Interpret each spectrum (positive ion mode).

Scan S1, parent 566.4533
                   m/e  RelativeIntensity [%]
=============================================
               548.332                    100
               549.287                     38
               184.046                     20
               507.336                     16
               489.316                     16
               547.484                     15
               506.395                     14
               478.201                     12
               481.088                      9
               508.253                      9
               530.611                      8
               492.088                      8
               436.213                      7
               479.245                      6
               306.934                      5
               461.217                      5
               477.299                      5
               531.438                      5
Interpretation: Ion formula C30H65NO6P+; adduct and structure open. This scan alone may not settle the call. Much of the strong signal is not assigned to this ion. It comes off at 877 s.

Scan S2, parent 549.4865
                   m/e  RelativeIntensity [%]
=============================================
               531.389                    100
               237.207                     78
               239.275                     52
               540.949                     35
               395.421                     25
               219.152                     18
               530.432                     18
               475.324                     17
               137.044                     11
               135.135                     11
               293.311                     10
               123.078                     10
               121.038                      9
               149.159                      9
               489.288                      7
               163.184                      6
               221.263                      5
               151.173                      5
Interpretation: Ion formula C35H65O4+; adduct and structure open. This scan alone may not settle the call. Much of the strong signal is not assigned to this ion. It comes off at 878 s.

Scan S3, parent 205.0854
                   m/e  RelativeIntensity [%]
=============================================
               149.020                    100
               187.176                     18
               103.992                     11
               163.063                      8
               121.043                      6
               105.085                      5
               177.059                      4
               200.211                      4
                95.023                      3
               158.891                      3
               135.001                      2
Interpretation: Best ion formula, uncertain: C12H13O3+. This scan alone may not settle the call. Much of the strong signal is not assigned to this ion. It comes off at 881 s.

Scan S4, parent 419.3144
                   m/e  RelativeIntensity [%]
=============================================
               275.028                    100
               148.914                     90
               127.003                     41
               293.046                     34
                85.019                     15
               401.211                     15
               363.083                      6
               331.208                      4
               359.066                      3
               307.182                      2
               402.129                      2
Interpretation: Best ion formula, uncertain: C26H43O4+. Much of the strong signal is not assigned to this ion. It comes off at 882 s.

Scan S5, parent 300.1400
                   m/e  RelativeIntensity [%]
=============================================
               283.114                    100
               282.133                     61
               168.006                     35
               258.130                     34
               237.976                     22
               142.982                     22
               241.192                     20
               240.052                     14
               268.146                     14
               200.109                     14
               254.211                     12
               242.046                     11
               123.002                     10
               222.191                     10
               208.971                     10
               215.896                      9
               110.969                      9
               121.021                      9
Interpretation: Mass differences fit NH3 to 283.114, C2H2O to 258.130. It comes off at 886 s.

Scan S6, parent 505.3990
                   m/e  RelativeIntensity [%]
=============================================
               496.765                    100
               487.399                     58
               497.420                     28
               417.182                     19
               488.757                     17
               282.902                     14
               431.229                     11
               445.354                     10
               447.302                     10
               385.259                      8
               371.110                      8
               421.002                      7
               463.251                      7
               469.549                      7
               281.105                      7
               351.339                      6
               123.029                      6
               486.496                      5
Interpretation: Best ion formula, uncertain: C30H53N2O4+. This scan alone may not settle the call. Much of the strong signal is not assigned to this ion. It comes off at 890 s.

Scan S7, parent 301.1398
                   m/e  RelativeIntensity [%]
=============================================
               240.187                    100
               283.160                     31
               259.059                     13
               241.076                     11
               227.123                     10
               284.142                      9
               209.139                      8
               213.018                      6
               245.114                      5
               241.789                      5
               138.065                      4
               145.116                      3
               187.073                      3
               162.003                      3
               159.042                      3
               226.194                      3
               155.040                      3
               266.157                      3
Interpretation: Ion formula C16H22NaO4+; adduct and structure open. Another ion of the same compound would help confirm this. It comes off at 896 s.

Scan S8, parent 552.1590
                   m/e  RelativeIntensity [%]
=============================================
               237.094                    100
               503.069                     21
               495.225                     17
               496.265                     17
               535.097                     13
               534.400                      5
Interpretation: Likely siloxane background ion. This scan alone may not settle the call. Confidence 0.93. It comes off at 897 s.

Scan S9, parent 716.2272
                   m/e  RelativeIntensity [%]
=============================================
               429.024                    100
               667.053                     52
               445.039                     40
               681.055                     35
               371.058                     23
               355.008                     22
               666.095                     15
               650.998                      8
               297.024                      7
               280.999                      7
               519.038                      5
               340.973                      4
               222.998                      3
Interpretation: Likely siloxane background ion. This scan alone may not settle the call. Confidence 0.93. It comes off at 899 s.

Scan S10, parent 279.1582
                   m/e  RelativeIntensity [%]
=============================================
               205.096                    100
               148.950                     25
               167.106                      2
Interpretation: Ion formula C16H23O4+; adduct and structure open. This scan alone may not settle the call. Much of the strong signal is not assigned to this ion. It comes off at 899 s.

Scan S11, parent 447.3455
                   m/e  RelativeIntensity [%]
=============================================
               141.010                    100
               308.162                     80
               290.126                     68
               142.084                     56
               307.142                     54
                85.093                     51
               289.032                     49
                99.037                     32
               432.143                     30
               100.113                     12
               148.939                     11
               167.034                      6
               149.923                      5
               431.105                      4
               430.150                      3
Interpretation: Best ion formula, uncertain: C28H47O4+. This scan alone may not settle the call. Much of the strong signal is not assigned to this ion. It comes off at 902 s.

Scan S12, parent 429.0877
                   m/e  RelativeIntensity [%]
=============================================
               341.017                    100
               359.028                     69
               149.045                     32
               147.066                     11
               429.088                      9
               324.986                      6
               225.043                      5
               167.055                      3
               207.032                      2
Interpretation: Likely siloxane background ion. Confidence 0.95. It comes off at 904 s.

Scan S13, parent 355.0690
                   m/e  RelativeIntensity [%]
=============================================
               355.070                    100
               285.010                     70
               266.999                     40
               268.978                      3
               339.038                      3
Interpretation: Likely siloxane background ion. Confidence 0.95. It comes off at 904 s.

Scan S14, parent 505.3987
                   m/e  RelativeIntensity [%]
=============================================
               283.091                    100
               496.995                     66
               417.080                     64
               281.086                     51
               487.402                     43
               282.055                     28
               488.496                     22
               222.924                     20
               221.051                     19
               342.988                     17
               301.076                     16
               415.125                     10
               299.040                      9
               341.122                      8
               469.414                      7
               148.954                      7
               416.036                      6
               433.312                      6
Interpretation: Best ion formula, uncertain: C30H53N2O4+. This scan alone may not settle the call. Much of the strong signal is not assigned to this ion. It comes off at 913 s.

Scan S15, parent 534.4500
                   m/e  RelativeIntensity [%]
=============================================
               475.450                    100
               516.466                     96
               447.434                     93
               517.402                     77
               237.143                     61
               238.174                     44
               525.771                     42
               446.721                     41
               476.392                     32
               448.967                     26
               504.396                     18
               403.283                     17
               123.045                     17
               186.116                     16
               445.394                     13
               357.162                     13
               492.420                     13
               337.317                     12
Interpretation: Best ion formula, uncertain: C33H60NO4+. Much of the strong signal is not assigned to this ion. It comes off at 914 s.

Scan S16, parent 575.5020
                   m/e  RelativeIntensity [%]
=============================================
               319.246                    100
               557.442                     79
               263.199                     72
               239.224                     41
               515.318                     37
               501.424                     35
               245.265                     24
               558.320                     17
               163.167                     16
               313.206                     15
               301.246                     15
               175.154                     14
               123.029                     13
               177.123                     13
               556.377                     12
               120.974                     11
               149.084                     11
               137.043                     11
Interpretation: Ion formula C37H67O4+; adduct and structure open. This scan alone may not settle the call. It comes off at 917 s.

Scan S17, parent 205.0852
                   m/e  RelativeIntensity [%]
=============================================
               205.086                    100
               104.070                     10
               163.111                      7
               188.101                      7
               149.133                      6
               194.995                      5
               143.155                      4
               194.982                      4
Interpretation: Best ion formula, uncertain: C12H13O3+. This scan alone may not settle the call. It comes off at 917 s.

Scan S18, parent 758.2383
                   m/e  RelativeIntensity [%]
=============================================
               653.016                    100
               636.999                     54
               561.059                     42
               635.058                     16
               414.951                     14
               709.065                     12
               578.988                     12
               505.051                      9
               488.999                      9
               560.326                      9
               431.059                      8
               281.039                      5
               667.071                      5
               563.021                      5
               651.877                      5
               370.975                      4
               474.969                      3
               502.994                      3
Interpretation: Likely siloxane background ion. This scan alone may not settle the call. Confidence 0.93. It comes off at 925 s.

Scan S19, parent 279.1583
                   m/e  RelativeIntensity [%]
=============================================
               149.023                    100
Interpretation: Likely formula C16H22O4 ([M+H]+, ion C16H23O4+). Likely class: Benzene and substituted derivatives. Confidence 0.78. It comes off at 929 s.
Candidates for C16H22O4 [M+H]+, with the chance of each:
Dibutyl phthalate, CCCCOC(=O)c1ccccc1C(=O)OCCCC (27%)
Octyl hydrogen phthalate, CCCCCCCCOC(=O)c1ccccc1C(=O)O (7%)
Diisobutyl phthalate, CC(C)COC(=O)c1ccccc1C(=O)OCC(C)C (7%)
other (59%)
Assigned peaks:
149.023 C8H5O3+

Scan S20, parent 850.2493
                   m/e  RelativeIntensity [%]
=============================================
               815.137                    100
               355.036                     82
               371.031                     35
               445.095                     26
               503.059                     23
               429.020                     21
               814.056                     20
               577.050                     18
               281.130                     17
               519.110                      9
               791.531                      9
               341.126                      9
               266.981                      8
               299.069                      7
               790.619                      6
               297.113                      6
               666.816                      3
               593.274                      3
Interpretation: Likely siloxane background ion. This scan alone may not settle the call. Confidence 0.93. It comes off at 942 s.

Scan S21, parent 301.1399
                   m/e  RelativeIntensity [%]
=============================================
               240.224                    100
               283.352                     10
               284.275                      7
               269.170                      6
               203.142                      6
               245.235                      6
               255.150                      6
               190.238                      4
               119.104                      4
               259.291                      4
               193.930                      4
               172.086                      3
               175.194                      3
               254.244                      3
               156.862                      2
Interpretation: Best ion formula, uncertain: C16H22NaO4+. This scan alone may not settle the call. It comes off at 942 s.

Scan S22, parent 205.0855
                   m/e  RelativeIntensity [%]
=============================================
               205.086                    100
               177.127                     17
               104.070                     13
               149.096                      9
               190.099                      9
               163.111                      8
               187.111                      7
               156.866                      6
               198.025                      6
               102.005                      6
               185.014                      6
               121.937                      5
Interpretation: Best ion formula, uncertain: C12H13O3+. This scan alone may not settle the call. It comes off at 946 s.

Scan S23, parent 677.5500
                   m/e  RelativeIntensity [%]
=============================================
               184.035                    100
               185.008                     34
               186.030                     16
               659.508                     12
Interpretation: Likely inorganic or metal-containing ion. This scan alone may not settle the call. Confidence 0.78. It comes off at 956 s.

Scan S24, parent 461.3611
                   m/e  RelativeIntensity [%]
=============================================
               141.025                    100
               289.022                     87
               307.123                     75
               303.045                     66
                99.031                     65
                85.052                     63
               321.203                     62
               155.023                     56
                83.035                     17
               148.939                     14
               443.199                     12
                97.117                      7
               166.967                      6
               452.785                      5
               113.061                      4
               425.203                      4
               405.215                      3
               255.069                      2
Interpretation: Best ion formula, uncertain: C29H49O4+. This scan alone may not settle the call. Much of the strong signal is not assigned to this ion. It comes off at 960 s.

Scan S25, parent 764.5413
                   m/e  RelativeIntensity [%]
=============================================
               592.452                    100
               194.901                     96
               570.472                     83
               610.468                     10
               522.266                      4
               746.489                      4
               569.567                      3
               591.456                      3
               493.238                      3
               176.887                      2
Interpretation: Best ion formula, uncertain: C40H79NO10P+. This scan alone may not settle the call. It comes off at 961 s.

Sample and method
Source: Homo sapiens
MS platform: LTQ Velos ETD
Method: LC-MS/MS lipidomics, positive mode
Material: blood plasma
Clinical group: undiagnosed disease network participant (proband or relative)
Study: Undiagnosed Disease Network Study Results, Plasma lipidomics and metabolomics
